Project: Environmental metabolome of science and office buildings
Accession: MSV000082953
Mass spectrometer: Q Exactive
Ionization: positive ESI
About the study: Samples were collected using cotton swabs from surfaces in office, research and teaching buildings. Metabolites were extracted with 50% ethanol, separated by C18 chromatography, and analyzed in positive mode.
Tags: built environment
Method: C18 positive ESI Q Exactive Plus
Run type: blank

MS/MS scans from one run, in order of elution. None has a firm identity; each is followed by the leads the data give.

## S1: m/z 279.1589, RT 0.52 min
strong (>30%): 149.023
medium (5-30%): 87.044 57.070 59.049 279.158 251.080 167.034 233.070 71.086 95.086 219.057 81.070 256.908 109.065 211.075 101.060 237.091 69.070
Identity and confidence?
Likely formula C16H22O4 ([M+H]+, ion C16H23O4+). Likely class: Benzene and substituted derivatives.
Assigned peaks: 57.070 = C4H9+; 59.049 = C3H7O+; 69.070 = C5H9+; 71.086 = C5H11+; 81.070 = C6H9+; 87.044 = C4H7O2+; 95.086 = C7H11+; 101.060 = C5H9O2+; 109.065 = C7H9O+; 149.023 = C8H5O3+; 167.034 = C8H7O4+; 279.158 = C16H23O4+ (precursor)
Candidates for C16H22O4 [M+H]+, with the chance of each: Octyl hydrogen phthalate, CCCCCCCCOC(=O)c1ccccc1C(=O)O: 25%; MEHP, CCCCC(CC)COC(=O)c1ccccc1C(=O)O: 7%; Diisobutyl phthalate, CC(C)COC(=O)c1ccccc1C(=O)OCC(C)C: 6%; none of these: 62%

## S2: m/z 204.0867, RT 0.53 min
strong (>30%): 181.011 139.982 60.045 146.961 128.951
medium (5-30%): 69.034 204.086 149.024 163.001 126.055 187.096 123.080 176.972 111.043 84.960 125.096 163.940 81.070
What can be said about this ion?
Ion formula C8H14NO5+; adduct and structure open. A better scan would help confirm this. Much of the strong signal is not assigned to this ion.

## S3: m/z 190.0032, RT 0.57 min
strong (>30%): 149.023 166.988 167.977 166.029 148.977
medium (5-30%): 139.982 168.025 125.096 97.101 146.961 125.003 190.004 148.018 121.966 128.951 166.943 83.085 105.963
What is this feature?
Likely inorganic or metal-containing ion. A better scan would help confirm this.

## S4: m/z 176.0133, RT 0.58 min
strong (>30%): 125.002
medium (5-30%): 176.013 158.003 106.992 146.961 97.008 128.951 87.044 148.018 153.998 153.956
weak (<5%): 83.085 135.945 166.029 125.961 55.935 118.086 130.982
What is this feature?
Precursor loses H2O to 158.003.

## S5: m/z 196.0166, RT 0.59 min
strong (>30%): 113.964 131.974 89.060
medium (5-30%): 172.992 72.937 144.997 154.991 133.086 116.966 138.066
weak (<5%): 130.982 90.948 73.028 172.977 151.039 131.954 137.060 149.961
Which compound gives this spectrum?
Likely metal adduct ion.

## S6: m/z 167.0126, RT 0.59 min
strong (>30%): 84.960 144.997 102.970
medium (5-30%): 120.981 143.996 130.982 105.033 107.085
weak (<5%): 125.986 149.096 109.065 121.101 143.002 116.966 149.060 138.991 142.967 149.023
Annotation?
Likely inorganic or metal-containing ion. A better scan would help confirm this.

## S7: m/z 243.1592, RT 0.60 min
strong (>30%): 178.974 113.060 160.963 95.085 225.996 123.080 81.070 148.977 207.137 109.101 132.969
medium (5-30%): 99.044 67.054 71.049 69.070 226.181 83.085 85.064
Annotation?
Tentative composition C13H23O4+. A better scan would help confirm this.
Assigned peaks: 67.054 = C5H7+; 69.070 = C5H9+; 71.049 = C4H7O+; 81.070 = C6H9+; 83.085 = C6H11+; 85.064 = C5H9O+; 95.085 = C7H11+; 99.044 = C5H7O2+; 109.101 = C8H13+; 113.060 = C6H9O2+; 123.080 = C8H11O+; 207.137 = C13H19O2+

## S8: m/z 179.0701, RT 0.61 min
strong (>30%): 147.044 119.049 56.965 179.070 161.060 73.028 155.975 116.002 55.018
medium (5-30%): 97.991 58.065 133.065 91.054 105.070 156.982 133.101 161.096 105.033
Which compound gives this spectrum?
Precursor loses H2O to 161.060, CH4O to 147.044, CH2O2 to 133.065, C2H4O2 to 119.049. Fragments with one fitting formula: 105.070 C8H9+, 91.054 C7H7+, 73.028 C3H5O2+, 58.065 C3H8N+, 55.018 C3H3O+.

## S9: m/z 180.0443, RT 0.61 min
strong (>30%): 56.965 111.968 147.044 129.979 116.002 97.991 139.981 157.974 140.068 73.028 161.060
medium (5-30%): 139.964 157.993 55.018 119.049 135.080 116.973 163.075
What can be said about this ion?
Fragments with one fitting formula: 73.028 C3H5O2+, 55.018 C3H3O+.

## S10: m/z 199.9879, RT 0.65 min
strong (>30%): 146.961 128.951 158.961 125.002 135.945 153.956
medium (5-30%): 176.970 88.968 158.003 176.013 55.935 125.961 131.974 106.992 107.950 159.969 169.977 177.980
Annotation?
Likely iron adduct ion: FeC5H8N2O3+.

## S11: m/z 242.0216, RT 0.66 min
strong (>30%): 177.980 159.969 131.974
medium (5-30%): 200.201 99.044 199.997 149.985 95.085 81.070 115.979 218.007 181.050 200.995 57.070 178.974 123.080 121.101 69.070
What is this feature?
Likely iron adduct ion: FeC7H12N3O3+.

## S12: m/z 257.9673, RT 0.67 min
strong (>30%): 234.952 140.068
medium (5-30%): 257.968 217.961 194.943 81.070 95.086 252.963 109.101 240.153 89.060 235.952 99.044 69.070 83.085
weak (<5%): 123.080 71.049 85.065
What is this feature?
No annotation.

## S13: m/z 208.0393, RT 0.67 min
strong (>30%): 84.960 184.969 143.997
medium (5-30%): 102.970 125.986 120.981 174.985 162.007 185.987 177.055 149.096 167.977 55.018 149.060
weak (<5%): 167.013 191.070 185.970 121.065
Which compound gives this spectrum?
Likely calcium adduct ion: CaC7H10N3O2+.

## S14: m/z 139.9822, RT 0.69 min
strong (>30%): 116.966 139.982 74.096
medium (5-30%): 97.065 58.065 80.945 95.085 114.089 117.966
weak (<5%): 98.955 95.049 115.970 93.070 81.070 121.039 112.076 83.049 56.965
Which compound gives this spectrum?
Likely inorganic or metal-containing ion. A better scan would help confirm this.

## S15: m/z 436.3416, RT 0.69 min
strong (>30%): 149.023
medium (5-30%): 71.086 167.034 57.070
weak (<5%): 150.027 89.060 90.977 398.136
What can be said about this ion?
Likely formula C26H42O4 ([M+NH4]+, ion C26H46NO4+). Likely class: Benzene and substituted derivatives.
Assigned peaks: 57.070 = C4H9+; 71.086 = C5H11+; 149.023 = C8H5O3+; 167.034 = C8H7O4+
Candidates for C26H42O4 [M+NH4]+, with the chance of each: Dinonyl phthalate, CCCCCCCCCOC(=O)c1ccccc1C(=O)OCCCCCCCCC: 11%; Octyl decyl phthalate, CCCCCCCCCCOC(=O)c1ccccc1C(=O)OCCCCCCCC: 5%; 1-O-heptyl 2-O-undecyl benzene-1,2-dicarboxylate, CCCCCCCCCCCOC(=O)c1ccccc1C(=O)OCCCCCCC: 4%; bis(2-ethylheptyl) benzene-1,2-dicarboxylate, CCCCCC(CC)COC(=O)c1ccccc1C(=O)OCC(CC)CCCCC: 3%; none of these: 77%

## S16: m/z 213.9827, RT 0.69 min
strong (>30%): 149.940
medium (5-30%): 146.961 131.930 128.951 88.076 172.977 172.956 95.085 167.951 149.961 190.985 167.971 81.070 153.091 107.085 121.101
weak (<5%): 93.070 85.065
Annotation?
Likely inorganic or metal-containing ion.

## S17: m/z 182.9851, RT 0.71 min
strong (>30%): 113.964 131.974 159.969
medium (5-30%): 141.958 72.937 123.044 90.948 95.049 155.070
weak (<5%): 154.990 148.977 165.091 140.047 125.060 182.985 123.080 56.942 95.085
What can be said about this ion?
Likely inorganic or metal-containing ion.

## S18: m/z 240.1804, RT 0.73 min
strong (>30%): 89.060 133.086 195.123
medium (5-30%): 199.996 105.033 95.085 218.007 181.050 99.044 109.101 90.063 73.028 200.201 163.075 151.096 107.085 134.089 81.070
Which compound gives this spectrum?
Tentative composition C10H26NO5+.
Assigned peaks: 73.028 = C3H5O2+; 81.070 = C6H9+; 89.060 = C4H9O2+; 95.085 = C7H11+; 99.044 = C5H7O2+; 107.085 = C8H11+; 109.101 = C8H13+; 151.096 = C6H15O4+; 195.123 = C8H19O5+
Candidates for C10H22O5 [M+NH4]+, with the chance of each: 3,6,9,12-Tetraoxatetradecan-1-ol, CCOCCOCCOCCOCCO: 16%; none of these: 84%

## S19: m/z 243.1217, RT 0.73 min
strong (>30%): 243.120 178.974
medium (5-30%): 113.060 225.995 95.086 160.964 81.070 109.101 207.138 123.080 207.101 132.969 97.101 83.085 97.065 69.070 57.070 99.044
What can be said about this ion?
Precursor loses 2 H2O to 207.101, C6H10O4 to 97.065, C6H10O5 to 81.070. Fragments with one fitting formula: 123.080 C8H11O+, 113.060 C6H9O2+, 109.101 C8H13+, 99.044 C5H7O2+, 97.101 C7H13+, 97.065 C6H9O+, 95.086 C7H11+, 83.085 C6H11+, 81.070 C6H9+, 69.070 C5H9+, 57.070 C4H9+.

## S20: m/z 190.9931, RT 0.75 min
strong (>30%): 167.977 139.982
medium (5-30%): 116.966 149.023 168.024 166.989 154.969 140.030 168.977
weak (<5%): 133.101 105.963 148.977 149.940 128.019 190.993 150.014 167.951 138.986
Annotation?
Likely inorganic or metal-containing ion.

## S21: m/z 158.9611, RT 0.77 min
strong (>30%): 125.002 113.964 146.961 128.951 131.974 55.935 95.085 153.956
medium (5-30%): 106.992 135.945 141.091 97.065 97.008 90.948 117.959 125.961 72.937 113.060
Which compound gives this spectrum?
Likely iron adduct ion: FeC3H5NO3+.

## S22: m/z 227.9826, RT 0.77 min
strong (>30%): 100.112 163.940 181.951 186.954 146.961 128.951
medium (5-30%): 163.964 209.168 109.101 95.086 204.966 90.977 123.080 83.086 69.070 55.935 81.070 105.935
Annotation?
Likely iron adduct ion: FeC6H8N2O4+.

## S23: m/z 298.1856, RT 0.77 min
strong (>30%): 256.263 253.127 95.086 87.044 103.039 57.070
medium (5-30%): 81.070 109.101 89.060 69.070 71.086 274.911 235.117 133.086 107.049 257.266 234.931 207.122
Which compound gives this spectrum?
Likely formula C12H24O7 ([M+NH4]+, ion C12H28NO7+). A better scan would help confirm this.
Assigned peaks: 57.070 = C4H9+; 69.070 = C5H9+; 71.086 = C5H11+; 81.070 = C6H9+; 87.044 = C4H7O2+; 89.060 = C4H9O2+; 95.086 = C7H11+; 103.039 = C4H7O3+; 107.049 = C7H7O+; 109.101 = C8H13+; 133.086 = C6H13O3+; 207.122 = C9H19O5+; 235.117 = C10H19O6+; 253.127 = C10H21O7+

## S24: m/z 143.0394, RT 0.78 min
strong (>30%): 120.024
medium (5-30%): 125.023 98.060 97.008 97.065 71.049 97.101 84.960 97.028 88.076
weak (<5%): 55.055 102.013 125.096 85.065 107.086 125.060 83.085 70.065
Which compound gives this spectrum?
Fragments with one fitting formula: 98.060 C5H8NO+, 97.065 C6H9O+, 71.049 C4H7O+.

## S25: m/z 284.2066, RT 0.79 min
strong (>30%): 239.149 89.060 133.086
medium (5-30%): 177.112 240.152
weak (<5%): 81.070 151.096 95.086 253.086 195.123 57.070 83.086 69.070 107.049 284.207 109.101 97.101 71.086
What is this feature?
Tentatively 3,6,9,12,15-Pentaoxaheptadecan-1-ol, CCOCCOCCOCCOCCOCCO (C12H26O6, [M+NH4]+).
Assigned peaks: 81.070 = C6H9+; 89.060 = C4H9O2+; 95.086 = C7H11+; 133.086 = C6H13O3+; 151.096 = C6H15O4+; 195.123 = C8H19O5+; 239.149 = C10H23O6+; 284.207 = C12H30NO6+ (precursor)
Candidates for C12H26O6 [M+NH4]+, with the chance of each: 3,6,9,12,15-Pentaoxaheptadecan-1-ol, CCOCCOCCOCCOCCOCCO: 53%; none of these: 47%
